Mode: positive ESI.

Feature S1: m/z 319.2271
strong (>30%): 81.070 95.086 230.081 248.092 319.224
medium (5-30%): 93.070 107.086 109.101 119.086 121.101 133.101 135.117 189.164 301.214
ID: Composition C20H31O3+; not identified further. Confidence 1.00. Observed at 221 s.

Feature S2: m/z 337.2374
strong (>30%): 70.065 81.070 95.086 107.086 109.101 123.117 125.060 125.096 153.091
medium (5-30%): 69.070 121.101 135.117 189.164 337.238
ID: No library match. Formula: undetermined. Small ions: 153.091 C9H13O2+, 125.096 C8H13O+, 125.060 C7H9O2+, 109.101 C8H13+, 107.086 C8H11+, 95.086 C7H11+, 81.070 C6H9+, 70.065 C4H8N+. Commonly read as 70.065 (proline immonium), though other structures fit. Observed at 218 s.

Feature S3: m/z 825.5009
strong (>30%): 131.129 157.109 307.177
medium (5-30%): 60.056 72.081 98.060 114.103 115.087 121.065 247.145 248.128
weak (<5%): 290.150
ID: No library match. Formula: undetermined. Small ions: 157.109 C6H13N4O+, 131.129 C5H15N4+, 121.065 C8H9O+, 115.087 C5H11N2O+, 114.103 C5H12N3+, 98.060 C5H8NO+, 72.081 C4H10N+. Observed at 284 s.

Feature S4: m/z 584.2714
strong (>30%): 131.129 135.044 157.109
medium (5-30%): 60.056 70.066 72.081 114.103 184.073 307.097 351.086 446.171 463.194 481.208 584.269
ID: Fragment formulas: 135.044 C8H7O2+, 131.129 C5H15N4+. Best ion formula, uncertain: C29H38N5O8+. Confidence 0.87. Observed at 226 s.

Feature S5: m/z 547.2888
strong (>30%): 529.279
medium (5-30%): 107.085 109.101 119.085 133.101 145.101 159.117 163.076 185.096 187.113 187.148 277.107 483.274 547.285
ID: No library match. Formula candidates: C30H43O9+, score 0.78. Assuming C30H43O9+: fragments: 529.279 C30H41O8+, 483.274 C29H39O6+, 187.148 C14H19+, 163.076 C10H11O2+, 119.085 C9H11+, 107.085 C8H11+. Neutral losses: H2O to 529.279. Observed at 257 s.

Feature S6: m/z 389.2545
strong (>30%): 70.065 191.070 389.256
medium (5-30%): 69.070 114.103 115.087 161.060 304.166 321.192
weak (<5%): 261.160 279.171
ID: Likely formula C21H32N4O3 ([M+H]+, ion C21H33N4O3+). Likely class: Cinnamic acids and derivatives. Confidence 0.74. Observed at 232 s.
Candidates for C21H32N4O3 [M+H]+, with the chance of each: COc1ccc(C=CC(=O)NCCCCNC(=N)NCC=C(C)C)cc1OC, p=0.43 | COc1ccc(C=CC(=O)NCCCCN=CNNCC=C(C)C)cc1OC, p=0.17 | something else, p=0.40

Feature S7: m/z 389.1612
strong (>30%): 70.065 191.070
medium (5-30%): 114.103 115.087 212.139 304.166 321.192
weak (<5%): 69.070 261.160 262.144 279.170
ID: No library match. Formula: undetermined. Small ions: 115.087 C5H11N2O+, 114.103 C5H12N3+, 70.065 C4H8N+. Commonly read as 70.065 (proline immonium), though other structures fit. Observed at 230 s.

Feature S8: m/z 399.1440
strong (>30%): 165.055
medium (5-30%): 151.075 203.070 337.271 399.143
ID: Likely formula C22H22O7 ([M+H]+, ion C22H23O7+). Confidence 0.79. Observed at 256 s.

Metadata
Source given for the study: environmental samples
MS platform: Q Exactive
Study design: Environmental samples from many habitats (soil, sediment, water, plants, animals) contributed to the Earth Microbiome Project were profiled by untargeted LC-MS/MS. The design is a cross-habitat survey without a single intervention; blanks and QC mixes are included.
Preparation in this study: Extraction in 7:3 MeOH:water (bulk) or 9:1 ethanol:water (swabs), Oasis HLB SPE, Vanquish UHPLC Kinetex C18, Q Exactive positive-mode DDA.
Sample metadata: method: C18 reversed-phase, positive mode, Q Exactive DDA
Title: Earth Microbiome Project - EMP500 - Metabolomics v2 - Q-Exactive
